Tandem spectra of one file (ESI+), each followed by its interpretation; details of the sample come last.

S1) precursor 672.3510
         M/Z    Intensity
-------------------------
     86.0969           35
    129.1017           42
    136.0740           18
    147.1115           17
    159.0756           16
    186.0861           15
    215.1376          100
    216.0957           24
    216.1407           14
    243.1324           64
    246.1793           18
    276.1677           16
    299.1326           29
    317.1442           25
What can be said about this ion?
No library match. No formula scored well. Fragments with one fitting formula: 86.0969 C5H12N+. Possible markers: 86.0969 (leucine or isoleucine immonium). Retention time: 3.9 min.

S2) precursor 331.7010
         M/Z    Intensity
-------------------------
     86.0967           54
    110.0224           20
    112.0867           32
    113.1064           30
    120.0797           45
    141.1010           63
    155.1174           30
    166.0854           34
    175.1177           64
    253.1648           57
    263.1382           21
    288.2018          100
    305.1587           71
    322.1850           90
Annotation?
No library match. No formula scored well. Fragments with one fitting formula: 112.0867 C5H10N3+, 86.0967 C5H12N+. Possible markers: 86.0967 (leucine or isoleucine immonium). Retention time: 4.0 min.

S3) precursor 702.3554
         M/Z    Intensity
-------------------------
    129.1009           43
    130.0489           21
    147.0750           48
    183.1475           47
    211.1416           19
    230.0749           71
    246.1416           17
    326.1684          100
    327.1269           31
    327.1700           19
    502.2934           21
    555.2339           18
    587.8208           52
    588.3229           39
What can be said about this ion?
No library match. No formula scored well. Retention time: 4.1 min.

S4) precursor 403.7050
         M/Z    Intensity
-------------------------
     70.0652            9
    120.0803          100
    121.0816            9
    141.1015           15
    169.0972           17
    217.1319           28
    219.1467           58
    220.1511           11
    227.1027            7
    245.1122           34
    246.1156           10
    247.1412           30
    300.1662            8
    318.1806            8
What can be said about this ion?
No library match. No formula scored well. Fragments with one fitting formula: 169.0972 C8H13N2O2+, 70.0652 C4H8N+. Retention time: 4.2 min.

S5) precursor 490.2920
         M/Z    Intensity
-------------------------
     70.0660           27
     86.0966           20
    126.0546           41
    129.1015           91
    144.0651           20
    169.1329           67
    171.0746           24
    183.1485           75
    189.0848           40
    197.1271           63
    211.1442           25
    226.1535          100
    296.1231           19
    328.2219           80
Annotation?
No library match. No formula scored well. Fragments with one fitting formula: 144.0651 C6H10NO3+, 86.0966 C5H12N+. Possible markers: 86.0966 (leucine or isoleucine immonium). Retention time: 3.9 min.

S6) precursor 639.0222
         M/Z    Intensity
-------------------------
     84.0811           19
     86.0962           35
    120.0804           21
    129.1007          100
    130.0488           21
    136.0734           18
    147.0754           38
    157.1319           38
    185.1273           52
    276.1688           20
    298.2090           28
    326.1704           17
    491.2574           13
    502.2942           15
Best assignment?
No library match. No formula scored well. Fragments with one fitting formula: 86.0962 C5H12N+, 84.0811 C5H10N+. Possible markers: 86.0962 (leucine or isoleucine immonium), 84.0811 (lysine or pipecolate immonium). Retention time: 4.2 min.

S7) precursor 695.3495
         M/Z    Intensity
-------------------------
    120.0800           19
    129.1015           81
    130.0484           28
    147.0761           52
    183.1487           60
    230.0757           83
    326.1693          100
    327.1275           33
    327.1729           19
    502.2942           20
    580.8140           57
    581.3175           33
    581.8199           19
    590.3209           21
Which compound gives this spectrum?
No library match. No formula scored well. Fragments with one fitting formula: 147.0761 C5H11N2O3+. Retention time: 4.0 min.

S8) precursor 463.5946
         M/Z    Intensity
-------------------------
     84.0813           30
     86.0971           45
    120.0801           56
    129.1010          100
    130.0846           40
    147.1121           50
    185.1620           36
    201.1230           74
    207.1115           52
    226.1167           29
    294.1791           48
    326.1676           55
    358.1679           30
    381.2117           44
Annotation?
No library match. No formula scored well. Fragments with one fitting formula: 86.0971 C5H12N+, 84.0813 C5H10N+. Possible markers: 86.0971 (leucine or isoleucine immonium), 84.0813 (lysine or pipecolate immonium). Retention time: 4.0 min.

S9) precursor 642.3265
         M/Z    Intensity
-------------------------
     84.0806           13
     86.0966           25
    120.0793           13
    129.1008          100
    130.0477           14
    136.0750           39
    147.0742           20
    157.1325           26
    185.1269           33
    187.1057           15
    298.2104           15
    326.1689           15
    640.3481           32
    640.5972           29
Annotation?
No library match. No formula scored well. Fragments with one fitting formula: 86.0966 C5H12N+, 84.0806 C5H10N+. Possible markers: 86.0966 (leucine or isoleucine immonium). Retention time: 4.2 min.

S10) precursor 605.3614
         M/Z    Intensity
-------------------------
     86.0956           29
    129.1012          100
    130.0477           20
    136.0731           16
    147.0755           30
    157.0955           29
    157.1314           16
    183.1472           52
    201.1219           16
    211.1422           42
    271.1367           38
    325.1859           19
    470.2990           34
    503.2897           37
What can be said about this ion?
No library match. No formula scored well. Retention time: 4.1 min.

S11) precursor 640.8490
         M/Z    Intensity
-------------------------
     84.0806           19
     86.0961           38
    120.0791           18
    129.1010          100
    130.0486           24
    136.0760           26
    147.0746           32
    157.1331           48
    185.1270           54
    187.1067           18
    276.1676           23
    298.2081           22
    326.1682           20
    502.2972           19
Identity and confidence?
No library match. No formula scored well. Fragments with one fitting formula: 136.0760 C8H10NO+, 86.0961 C5H12N+, 84.0806 C5H10N+. Possible markers: 136.0760 (tyrosine immonium), 86.0961 (leucine or isoleucine immonium), 84.0806 (lysine or pipecolate immonium). Retention time: 4.2 min.

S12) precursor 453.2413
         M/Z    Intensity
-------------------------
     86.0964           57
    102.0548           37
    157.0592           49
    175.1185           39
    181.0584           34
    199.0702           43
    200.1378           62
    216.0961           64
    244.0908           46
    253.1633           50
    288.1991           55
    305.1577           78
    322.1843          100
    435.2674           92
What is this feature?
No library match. No formula scored well. Fragments with one fitting formula: 102.0548 C4H8NO2+, 86.0964 C5H12N+. Possible markers: 86.0964 (leucine or isoleucine immonium). Retention time: 4.0 min.

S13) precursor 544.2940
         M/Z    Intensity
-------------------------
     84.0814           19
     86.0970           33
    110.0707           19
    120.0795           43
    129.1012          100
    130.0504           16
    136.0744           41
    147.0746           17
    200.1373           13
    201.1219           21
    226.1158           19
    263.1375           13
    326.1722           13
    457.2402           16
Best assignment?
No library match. No formula scored well. Fragments with one fitting formula: 130.0504 C5H8NO3+, 110.0707 C5H8N3+, 86.0970 C5H12N+, 84.0814 C5H10N+. Possible markers: 110.0707 (histidine immonium), 86.0970 (leucine or isoleucine immonium), 84.0814 (lysine or pipecolate immonium). Retention time: 3.9 min.

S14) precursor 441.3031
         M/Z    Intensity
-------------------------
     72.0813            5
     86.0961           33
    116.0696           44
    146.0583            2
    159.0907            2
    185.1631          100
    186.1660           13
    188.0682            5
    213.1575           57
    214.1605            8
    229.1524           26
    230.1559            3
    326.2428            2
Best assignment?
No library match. No formula scored well. Fragments with one fitting formula: 86.0961 C5H12N+, 72.0813 C4H10N+. Possible markers: 86.0961 (leucine or isoleucine immonium). Retention time: 4.1 min.

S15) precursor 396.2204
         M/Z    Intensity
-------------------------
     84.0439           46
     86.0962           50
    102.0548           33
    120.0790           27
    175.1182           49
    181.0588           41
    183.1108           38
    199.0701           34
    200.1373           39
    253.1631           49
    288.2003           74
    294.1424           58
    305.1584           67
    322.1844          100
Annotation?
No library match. No formula scored well. Losses from the precursor: C3H9NO2 to 305.1584. Fragments with one fitting formula: 102.0548 C4H8NO2+, 86.0962 C5H12N+, 84.0439 C4H6NO+. Possible markers: 86.0962 (leucine or isoleucine immonium), 84.0439 (glutamate or glutamine fragment). Retention time: 4.1 min.

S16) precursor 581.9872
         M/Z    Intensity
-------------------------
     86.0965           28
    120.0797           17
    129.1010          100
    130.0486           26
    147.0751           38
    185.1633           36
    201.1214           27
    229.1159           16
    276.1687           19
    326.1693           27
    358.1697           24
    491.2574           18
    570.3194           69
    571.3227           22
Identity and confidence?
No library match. No formula scored well. Fragments with one fitting formula: 86.0965 C5H12N+. Possible markers: 86.0965 (leucine or isoleucine immonium). Retention time: 4.0 min.

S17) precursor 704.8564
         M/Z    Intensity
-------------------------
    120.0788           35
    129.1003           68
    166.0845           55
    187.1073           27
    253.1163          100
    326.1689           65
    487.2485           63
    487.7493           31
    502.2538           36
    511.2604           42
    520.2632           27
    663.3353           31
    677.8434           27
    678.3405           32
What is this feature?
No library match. No formula scored well. Retention time: 4.2 min.

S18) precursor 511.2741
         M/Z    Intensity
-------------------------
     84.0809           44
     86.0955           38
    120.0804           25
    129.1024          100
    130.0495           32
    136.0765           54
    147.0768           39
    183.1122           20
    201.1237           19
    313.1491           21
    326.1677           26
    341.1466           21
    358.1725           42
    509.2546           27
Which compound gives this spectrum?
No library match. No formula scored well. Fragments with one fitting formula: 147.0768 C5H11N2O3+, 136.0765 C8H10NO+, 130.0495 C5H8NO3+, 84.0809 C5H10N+. Possible markers: 136.0765 (tyrosine immonium), 84.0809 (lysine or pipecolate immonium). Retention time: 3.9 min.

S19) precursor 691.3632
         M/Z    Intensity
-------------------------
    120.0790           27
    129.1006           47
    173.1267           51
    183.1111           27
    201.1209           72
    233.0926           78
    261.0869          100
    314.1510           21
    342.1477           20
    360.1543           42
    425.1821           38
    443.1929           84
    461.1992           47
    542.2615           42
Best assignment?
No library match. No formula scored well. Retention time: 4.1 min.

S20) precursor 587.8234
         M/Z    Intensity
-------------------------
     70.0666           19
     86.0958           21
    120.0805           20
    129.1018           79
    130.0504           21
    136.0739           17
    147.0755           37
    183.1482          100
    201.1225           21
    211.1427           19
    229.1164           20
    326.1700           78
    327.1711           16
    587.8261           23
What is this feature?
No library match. No formula scored well. Fragments with one fitting formula: 130.0504 C5H8NO3+, 86.0958 C5H12N+. Possible markers: 86.0958 (leucine or isoleucine immonium). Retention time: 3.9 min.

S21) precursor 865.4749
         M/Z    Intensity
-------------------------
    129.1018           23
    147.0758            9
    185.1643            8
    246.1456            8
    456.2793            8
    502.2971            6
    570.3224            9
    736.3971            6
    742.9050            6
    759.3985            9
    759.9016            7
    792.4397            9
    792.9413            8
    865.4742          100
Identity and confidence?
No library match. No formula scored well. Retention time: 3.9 min.

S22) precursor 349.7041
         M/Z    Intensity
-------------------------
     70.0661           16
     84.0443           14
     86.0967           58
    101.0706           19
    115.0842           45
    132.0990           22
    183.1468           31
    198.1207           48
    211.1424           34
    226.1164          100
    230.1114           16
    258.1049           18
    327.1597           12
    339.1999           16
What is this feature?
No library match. No formula scored well. Fragments with one fitting formula: 101.0706 C4H9N2O+, 86.0967 C5H12N+, 84.0443 C4H6NO+. Possible markers: 86.0967 (leucine or isoleucine immonium). Retention time: 3.9 min.

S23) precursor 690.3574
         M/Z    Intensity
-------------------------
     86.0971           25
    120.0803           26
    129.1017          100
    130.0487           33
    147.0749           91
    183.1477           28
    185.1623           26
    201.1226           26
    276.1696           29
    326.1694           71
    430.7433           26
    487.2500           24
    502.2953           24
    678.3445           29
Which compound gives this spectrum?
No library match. No formula scored well. Fragments with one fitting formula: 86.0971 C5H12N+. Possible markers: 86.0971 (leucine or isoleucine immonium). Retention time: 4.0 min.

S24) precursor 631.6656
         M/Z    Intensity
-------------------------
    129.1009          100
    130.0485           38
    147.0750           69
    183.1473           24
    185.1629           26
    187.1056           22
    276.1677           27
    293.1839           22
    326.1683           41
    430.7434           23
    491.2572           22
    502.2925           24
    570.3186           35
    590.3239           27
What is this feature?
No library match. No formula scored well. Retention time: 3.9 min.

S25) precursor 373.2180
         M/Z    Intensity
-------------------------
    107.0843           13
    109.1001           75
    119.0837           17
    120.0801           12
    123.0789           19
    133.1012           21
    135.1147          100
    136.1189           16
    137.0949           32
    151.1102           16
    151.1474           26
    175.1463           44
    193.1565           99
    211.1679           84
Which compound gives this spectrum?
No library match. No formula scored well. Fragments with one fitting formula: 133.1012 C10H13+. Retention time: 4.1 min.

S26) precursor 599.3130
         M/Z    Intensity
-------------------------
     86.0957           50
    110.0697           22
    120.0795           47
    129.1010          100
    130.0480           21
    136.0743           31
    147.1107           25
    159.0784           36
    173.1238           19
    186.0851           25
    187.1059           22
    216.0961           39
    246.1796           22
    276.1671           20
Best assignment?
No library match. No formula scored well. Retention time: 4.1 min.

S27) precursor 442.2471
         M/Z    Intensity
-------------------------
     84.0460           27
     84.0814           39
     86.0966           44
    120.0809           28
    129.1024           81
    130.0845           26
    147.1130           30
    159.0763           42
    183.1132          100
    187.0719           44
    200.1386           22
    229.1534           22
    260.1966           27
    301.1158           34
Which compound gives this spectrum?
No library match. No formula scored well. Fragments with one fitting formula: 159.0763 C6H11N2O3+, 147.1130 C6H15N2O2+, 86.0966 C5H12N+, 84.0814 C5H10N+. Possible markers: 86.0966 (leucine or isoleucine immonium), 84.0814 (lysine or pipecolate immonium). Retention time: 3.9 min.

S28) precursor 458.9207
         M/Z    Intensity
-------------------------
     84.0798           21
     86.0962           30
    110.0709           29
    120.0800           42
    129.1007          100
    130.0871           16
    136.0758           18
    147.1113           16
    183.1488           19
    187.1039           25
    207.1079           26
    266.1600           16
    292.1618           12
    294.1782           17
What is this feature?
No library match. No formula scored well. Fragments with one fitting formula: 136.0758 C8H10NO+, 130.0871 C6H12NO2+, 110.0709 C5H8N3+, 86.0962 C5H12N+. Possible markers: 136.0758 (tyrosine immonium), 110.0709 (histidine immonium), 86.0962 (leucine or isoleucine immonium). Retention time: 3.9 min.

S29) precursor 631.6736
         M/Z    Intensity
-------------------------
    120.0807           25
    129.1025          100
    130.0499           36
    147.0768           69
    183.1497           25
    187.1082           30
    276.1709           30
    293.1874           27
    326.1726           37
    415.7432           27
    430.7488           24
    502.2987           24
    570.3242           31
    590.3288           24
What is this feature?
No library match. No formula scored well. Fragments with one fitting formula: 147.0768 C5H11N2O3+, 130.0499 C5H8NO3+. Retention time: 3.9 min.

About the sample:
Source given for the study: food metagenome
Acquired on: maXis
Preparation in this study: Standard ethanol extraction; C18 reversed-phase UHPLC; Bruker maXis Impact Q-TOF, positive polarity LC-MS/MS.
Run details: extract: ethanol; method: C18 RP-UHPLC, positive mode, maXis Impact; material: plant
Data set: GFOP - Food - Plate12 fruit vegetable
MassIVE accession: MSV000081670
